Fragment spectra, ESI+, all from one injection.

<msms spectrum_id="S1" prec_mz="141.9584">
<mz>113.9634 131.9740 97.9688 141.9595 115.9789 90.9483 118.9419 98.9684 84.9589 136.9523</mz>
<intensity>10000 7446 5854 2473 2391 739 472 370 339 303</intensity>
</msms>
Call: Likely inorganic or metal-containing ion. Estimated probability 0.80. Retention time: 887 s.

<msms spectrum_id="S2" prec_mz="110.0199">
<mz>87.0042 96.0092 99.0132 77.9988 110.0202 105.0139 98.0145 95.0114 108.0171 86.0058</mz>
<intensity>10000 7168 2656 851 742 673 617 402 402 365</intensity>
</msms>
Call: Probably not a sample metabolite as such: magnesium adduct ion, MgC2H7O2Na+. Estimated probability 0.81. Retention time: 888 s.

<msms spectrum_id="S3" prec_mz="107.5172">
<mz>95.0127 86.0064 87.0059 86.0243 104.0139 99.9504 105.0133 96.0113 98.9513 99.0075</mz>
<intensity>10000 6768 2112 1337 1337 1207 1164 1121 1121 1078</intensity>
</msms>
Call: No confident match or formula. Retention time: 888 s.

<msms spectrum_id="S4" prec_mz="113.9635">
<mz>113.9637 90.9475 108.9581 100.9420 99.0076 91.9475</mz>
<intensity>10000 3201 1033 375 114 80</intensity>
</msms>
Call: Probably not a sample metabolite as such: iron adduct ion, FeC2H4NO+. Estimated probability 0.96. Retention time: 893 s.

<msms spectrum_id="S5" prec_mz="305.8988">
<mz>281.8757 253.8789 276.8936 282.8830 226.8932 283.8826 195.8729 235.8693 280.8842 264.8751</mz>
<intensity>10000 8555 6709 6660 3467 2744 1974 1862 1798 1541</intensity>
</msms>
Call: Likely inorganic or metal-containing ion. Estimated probability 0.80. Retention time: 893 s.

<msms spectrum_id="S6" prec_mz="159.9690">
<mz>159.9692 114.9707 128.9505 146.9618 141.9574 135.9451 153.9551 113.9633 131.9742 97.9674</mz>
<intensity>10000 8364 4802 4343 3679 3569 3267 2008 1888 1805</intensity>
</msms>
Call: Likely inorganic or metal-containing ion. Estimated probability 0.80. Retention time: 895 s.

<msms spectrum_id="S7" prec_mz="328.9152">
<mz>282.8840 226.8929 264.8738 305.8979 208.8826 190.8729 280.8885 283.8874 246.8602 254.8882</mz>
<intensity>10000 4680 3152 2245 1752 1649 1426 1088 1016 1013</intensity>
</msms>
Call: Likely inorganic or metal-containing ion. Estimated probability 0.80. Retention time: 895 s.

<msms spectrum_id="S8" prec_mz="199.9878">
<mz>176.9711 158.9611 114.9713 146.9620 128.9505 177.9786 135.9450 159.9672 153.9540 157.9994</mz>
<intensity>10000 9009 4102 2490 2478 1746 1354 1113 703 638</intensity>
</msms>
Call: Likely inorganic or metal-containing ion. Estimated probability 0.80. Retention time: 897 s.

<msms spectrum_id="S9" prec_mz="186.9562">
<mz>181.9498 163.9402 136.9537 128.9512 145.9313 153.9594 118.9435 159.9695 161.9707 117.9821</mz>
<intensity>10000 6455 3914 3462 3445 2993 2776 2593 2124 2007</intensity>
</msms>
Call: Likely inorganic or metal-containing ion. Estimated probability 0.80. Retention time: 900 s.

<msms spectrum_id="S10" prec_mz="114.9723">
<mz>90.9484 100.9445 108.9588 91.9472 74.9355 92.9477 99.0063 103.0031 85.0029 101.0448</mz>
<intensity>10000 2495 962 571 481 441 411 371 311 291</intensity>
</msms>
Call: Likely inorganic or metal-containing ion. Estimated probability 0.80. Retention time: 900 s.

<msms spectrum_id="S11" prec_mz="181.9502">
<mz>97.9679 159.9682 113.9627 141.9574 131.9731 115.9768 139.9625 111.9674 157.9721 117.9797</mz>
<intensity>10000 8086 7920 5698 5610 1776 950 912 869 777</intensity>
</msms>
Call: Likely inorganic or metal-containing ion. Estimated probability 0.80. Retention time: 902 s.

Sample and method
Organism: Citrus sinensis
Mass spectrometer: maXis 4G
Preparation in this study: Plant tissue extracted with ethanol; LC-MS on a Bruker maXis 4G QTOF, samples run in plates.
This injection: strain: Ruby Red; health: Sick; genotype: rootstock: 897 (Cleo x Flying Dragon Trifoliate); hlb disease rating: 4; material: Roots
Title: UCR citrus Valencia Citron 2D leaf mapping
